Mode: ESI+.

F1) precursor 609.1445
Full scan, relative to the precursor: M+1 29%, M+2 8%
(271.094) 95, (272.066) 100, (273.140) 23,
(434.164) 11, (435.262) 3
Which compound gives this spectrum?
Best ion formula, uncertain: C27H29O16+. This scan alone may not settle the call. Much of the strong signal is not assigned to this ion. Elutes at 42.1 min. CE 35.

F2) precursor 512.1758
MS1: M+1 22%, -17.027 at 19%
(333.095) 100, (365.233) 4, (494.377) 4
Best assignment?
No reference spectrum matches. Tentative formulas, best first: C19H36N3O7P2S+ 0.16. Elutes at 42.2 min. CE 35.

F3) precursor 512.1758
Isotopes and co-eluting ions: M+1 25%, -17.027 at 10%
(333.081) 100 C13H17O10+, (365.296) 4
Identity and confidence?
Best ion formula, uncertain: C23H30NO12+. Estimated probability 0.58. Elutes at 42.3 min. CE 35.

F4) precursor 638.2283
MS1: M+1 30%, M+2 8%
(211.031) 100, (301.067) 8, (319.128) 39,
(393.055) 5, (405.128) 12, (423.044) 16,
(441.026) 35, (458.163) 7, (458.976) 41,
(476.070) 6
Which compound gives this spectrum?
Best ion formula, uncertain: C26H40NO17+. This scan alone may not settle the call. Elutes at 43.1 min. CE 35.

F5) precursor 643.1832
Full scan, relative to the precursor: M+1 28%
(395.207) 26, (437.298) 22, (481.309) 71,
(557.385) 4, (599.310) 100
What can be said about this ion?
Best ion formula, uncertain: C26H36NaO17+. Another ion of the same compound would help confirm this. Much of the strong signal is not assigned to this ion. Elutes at 43.1 min. CE 35.

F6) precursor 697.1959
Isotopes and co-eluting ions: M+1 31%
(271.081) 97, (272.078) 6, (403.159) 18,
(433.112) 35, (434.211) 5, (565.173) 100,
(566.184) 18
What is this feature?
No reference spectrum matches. Tentative formulas, best first: C25H38N4O17P+ 0.13. Elutes at 43.3 min. CE 35.

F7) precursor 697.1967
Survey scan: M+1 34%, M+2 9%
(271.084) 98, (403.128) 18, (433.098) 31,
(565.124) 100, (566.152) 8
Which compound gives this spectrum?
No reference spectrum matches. Tentative formulas, best first: C25H38N4O17P+ 0.09. Elutes at 43.3 min. CE 35.

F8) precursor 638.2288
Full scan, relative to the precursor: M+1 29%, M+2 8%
(211.096) 100 C11H15O4+, (319.127) 41 C13H21NO8+•, (392.996) 9,
(405.192) 15 C22H29O7+, (410.944) 7, (422.491) 6,
(423.216) 12, (441.099) 31, (458.397) 11,
(459.117) 28
Identity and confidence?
Best ion formula, uncertain: C26H40NO17+. Likely class: Organooxygen compounds. Estimated probability 0.79. Elutes at 43.4 min. CE 35.

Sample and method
Listed for the study as a whole: Petroselinum crispum, blank sample
Instrument: LTQ-FT (Thermo Fisher Scientific)
This injection: organism: Petroselinum crispum; treatment: cultivation shelf grown; cultivar: Paramount
Data set: LC-MS analysis of parsley
